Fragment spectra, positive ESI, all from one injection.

{"title": "F1", "precMz": 223.2057, "chargeState": "1+", "ions": [[95.0852, 4, "C7H11+"], [97.0644, 2, "C6H9O+"], [97.1009, 4, "C7H13+"], [105.0333, 2], [107.0853, 2, "C8H11+"], [109.1013, 5, "C8H13+"], [111.0804, 3, "C7H11O+"], [111.1166, 4, "C8H15+"], [121.1012, 5, "C9H13+"], [123.1167, 5, "C9H15+"], [125.0960, 4, "C8H13O+ (loss of C7H14)"], [127.1116, 2, "C8H15O+ (loss of C7H12)"], [135.1169, 5, "C10H15+ (loss of C5H12O)"], [137.1326, 3, "C10H17+ (loss of C5H10O)"], [139.1119, 4, "C9H15O+ (loss of C6H12)"], [149.1327, 5, "C11H17+ (loss of C4H10O)"], [151.1483, 2, "C11H19+ (loss of C4H8O)"], [153.1274, 5, "C10H17O+ (loss of C5H10)"], [162.9251, 2], [163.1483, 3, "C12H19+ (loss of C3H8O)"], [164.9576, 35], [165.1645, 2, "C12H21+ (loss of C3H6O)"], [167.1435, 3, "C11H19O+ (loss of C4H8)"], [182.9682, 3], [205.1953, 21, "C15H25+ (loss of H2O)"], [207.0325, 2], [223.2054, 100, "C15H27O+ (precursor)"]]}
-> C15H27O+; most likely C15H26O as [M+H]+. No structure assigned. Estimated probability 0.80. RT 1022 s.

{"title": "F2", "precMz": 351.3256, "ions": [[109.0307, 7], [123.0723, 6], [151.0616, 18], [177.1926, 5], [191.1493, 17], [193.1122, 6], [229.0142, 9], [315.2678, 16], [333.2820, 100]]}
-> Tentative composition C23H43O2+. A better scan would help confirm this. Some main peaks are unassigned, so the spectrum may be mixed. RT 1053 s.

{"title": "F3", "precMz": 283.2634, "chargeState": "1+", "ions": [[95.0852, 12, "C7H11+"], [97.1008, 7, "C7H13+"], [107.0857, 3, "C8H11+"], [109.1010, 20, "C8H13+"], [111.1171, 5, "C8H15+"], [121.1005, 5, "C9H13+"], [123.1167, 13, "C9H15+"], [125.1307, 2], [127.1108, 3, "C8H15O+"], [133.0851, 4], [135.1173, 7, "C10H15+"], [137.1324, 7, "C10H17+"], [139.0734, 5], [149.1325, 7, "C11H17+"], [151.1480, 6, "C11H19+"], [163.1479, 6], [165.1640, 7, "C12H21+"], [167.1067, 3], [177.1644, 3], [191.1816, 3], [213.1290, 3], [223.1096, 3], [223.1645, 2], [247.2422, 7, "C18H31+ (loss of 2 H2O)"], [265.1594, 11], [265.2138, 4], [265.2531, 10, "C18H33O+ (loss of H2O)"], [283.2629, 100, "C18H35O2+ (precursor)"]]}
-> C18H35O2+; most likely C18H34O2 as [M+H]+. No structure assigned. Estimated probability 0.89. RT 1045 s.

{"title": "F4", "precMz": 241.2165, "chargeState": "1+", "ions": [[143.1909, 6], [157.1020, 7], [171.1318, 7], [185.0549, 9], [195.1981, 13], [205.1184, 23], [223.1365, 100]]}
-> Tentative composition C15H29O2+. A better scan would help confirm this. Some main peaks are unassigned, so the spectrum may be mixed. RT 1006 s.

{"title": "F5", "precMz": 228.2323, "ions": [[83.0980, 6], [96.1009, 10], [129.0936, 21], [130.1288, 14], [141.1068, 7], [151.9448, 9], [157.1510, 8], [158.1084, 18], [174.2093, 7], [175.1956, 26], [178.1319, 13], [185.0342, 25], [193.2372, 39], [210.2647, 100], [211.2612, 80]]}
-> Tentative composition C14H30NO+. A better scan would help confirm this. Some main peaks are unassigned, so the spectrum may be mixed. RT 1019 s.

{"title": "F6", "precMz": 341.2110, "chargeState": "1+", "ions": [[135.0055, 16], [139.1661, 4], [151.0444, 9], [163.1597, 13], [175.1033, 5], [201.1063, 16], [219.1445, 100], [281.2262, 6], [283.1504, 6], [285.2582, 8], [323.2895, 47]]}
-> Composition C22H29O3+; not identified further. A better scan would help confirm this. Some main peaks are unassigned, so the spectrum may be mixed. RT 1015 s.

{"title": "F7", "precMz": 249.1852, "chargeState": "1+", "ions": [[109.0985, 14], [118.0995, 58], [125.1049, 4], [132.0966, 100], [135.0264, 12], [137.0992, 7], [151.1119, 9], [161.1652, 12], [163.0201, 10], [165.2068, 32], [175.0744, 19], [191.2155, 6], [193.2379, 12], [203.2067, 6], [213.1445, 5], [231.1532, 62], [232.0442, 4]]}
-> Composition C16H25O2+; not identified further. A better scan would help confirm this. Some main peaks are unassigned, so the spectrum may be mixed. RT 1055 s.

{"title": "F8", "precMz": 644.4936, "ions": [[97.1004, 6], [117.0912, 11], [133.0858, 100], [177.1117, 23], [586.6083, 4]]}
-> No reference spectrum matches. No confident formula. Small ions: 133.0858 C6H13O3+, 117.0912 C6H13O2+. RT 1050 s.

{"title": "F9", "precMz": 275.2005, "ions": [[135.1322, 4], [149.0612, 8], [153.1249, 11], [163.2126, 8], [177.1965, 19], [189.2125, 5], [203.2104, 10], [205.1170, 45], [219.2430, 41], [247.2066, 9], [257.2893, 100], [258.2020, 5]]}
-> Composition C18H27O2+; not identified further. A better scan would help confirm this. Some main peaks are unassigned, so the spectrum may be mixed. RT 1031 s.

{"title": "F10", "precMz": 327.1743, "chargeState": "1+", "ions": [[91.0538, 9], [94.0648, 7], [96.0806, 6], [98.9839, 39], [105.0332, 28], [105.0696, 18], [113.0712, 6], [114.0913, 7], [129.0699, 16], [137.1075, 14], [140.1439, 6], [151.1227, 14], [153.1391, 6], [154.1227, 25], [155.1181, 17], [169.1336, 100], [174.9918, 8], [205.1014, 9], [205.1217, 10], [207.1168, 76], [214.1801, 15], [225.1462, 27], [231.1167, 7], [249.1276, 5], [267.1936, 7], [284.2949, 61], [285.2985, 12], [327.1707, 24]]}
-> Tentative composition C24H23O+. RT 995 s.

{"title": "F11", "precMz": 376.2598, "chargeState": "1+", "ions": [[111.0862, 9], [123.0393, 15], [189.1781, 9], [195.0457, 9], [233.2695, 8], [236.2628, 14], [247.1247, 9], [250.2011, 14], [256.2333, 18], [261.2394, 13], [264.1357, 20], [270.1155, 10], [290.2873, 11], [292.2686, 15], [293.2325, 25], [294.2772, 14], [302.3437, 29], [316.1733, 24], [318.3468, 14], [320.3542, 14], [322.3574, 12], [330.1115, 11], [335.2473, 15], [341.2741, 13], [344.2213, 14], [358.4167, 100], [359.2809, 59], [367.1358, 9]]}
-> Tentative composition C21H34N3O3+. A better scan would help confirm this. Some main peaks are unassigned, so the spectrum may be mixed. RT 1013 s.

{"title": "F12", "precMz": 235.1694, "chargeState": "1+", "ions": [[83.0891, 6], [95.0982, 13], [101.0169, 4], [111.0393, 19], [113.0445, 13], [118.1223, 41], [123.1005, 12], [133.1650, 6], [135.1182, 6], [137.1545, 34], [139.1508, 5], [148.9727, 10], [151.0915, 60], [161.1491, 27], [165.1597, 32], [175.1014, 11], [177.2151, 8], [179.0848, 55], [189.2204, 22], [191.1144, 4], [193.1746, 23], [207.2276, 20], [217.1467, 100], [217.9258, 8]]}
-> Composition C15H23O2+; not identified further. A better scan would help confirm this. Some main peaks are unassigned, so the spectrum may be mixed. RT 1040 s.

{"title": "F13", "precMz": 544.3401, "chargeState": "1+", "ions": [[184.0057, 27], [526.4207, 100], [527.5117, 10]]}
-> Composition C28H51NO7P+; not identified further. A better scan would help confirm this. Some main peaks are unassigned, so the spectrum may be mixed. RT 1008 s.

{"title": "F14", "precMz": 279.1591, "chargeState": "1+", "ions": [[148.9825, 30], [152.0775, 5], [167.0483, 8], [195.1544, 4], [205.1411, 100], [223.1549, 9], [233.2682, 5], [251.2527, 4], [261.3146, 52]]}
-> Composition C16H23O4+; not identified further. A better scan would help confirm this. Some main peaks are unassigned, so the spectrum may be mixed. RT 1028 s.

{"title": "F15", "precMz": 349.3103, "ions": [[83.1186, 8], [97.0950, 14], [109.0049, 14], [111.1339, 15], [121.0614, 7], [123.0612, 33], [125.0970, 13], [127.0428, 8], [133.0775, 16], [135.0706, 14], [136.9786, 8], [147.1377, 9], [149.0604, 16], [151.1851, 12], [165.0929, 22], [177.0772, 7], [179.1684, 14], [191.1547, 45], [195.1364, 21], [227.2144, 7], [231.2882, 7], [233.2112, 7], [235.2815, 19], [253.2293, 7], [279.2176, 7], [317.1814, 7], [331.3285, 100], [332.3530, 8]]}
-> Composition C23H41O2+; not identified further. A better scan would help confirm this. Some main peaks are unassigned, so the spectrum may be mixed. RT 1032 s.

{"title": "F16", "precMz": 272.2583, "chargeState": "1+", "ions": [[95.0852, 12, "C7H11+"], [109.1012, 9, "C8H13+"], [123.1168, 6, "C9H15+"], [211.2055, 12, "C14H27O+ (loss of C2H7NO)"], [244.2631, 7, "C15H34NO+ (loss of CO)"], [254.2480, 28, "C16H32NO+ (loss of H2O)"], [255.2320, 85, "C16H31O2+ (loss of NH3)"], [272.2586, 100, "C16H34NO2+ (precursor)"]]}
-> C16H34NO2+; most likely C16H33NO2 as [M+H]+. No structure assigned. Estimated probability 0.95. RT 1028 s.
Chance of each structure for C16H33NO2 [M+H]+: Myristoyl Ethanolamide, CCCCCCCCCCCCCC(=O)NCCO: 30%; N-(3-hydroxypropyl)tridecanamide, CCCCCCCCCCCCC(=O)NCCCO: 8%; other: 62%

{"title": "F17", "precMz": 688.5209, "ions": [[105.0695, 5, "C8H9+"], [111.1166, 6, "C8H15+"], [117.0906, 17, "C6H13O2+"], [133.0859, 100, "C6H13O3+"], [144.8501, 4], [156.0521, 5], [177.1121, 39, "C8H17O4+"], [191.7896, 4], [257.7997, 6], [300.7371, 5], [426.4919, 5], [465.3098, 6], [467.7750, 4], [469.6767, 5], [622.2791, 5]]}
-> [M+NH4]+ of C34H70O12; a weak lead is CCCCCCCCCCCCOCCOCCOCCOCCOCCOCCOCCOCCOCCOCCOCCO or something close to it. Estimated probability 0.65. RT 1040 s.
Chance of each structure for C34H70O12 [M+NH4]+: CCCCCCCCCCCCOCCOCCOCCOCCOCCOCCOCCOCCOCCOCCOCCO: 65%; other: 35%

{"title": "F18", "precMz": 468.3890, "chargeState": "1+", "ions": [[97.1008, 5, "C7H13+"], [117.0909, 7, "C6H13O2+"], [133.0860, 100], [140.1435, 10], [177.1121, 21]]}
-> [M+NH4]+ of C24H50O7; a weak lead is Hexaethylene glycol monododecyl ether, CCCCCCCCCCCCOCCOCCOCCOCCOCCOCCO or something close to it. Class: Organooxygen compounds. Estimated probability 0.52. RT 1032 s.
Chance of each structure for C24H50O7 [M+NH4]+: Hexaethylene glycol monododecyl ether, CCCCCCCCCCCCOCCOCCOCCOCCOCCOCCO: 33%; other: 67%

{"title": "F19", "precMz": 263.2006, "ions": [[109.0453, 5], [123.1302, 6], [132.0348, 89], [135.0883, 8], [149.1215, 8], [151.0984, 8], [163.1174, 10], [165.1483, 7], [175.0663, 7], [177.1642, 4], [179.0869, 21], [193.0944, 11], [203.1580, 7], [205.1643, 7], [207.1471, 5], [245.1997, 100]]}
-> Composition C17H27O2+; not identified further. A better scan would help confirm this. Some main peaks are unassigned, so the spectrum may be mixed. RT 997 s.

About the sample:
Species: Homo sapiens
MS platform: LTQ Orbitrap Velos
Material: primary lung fibroblasts
Treatment: icMERS-CoV infection
Time: 0 h
Method: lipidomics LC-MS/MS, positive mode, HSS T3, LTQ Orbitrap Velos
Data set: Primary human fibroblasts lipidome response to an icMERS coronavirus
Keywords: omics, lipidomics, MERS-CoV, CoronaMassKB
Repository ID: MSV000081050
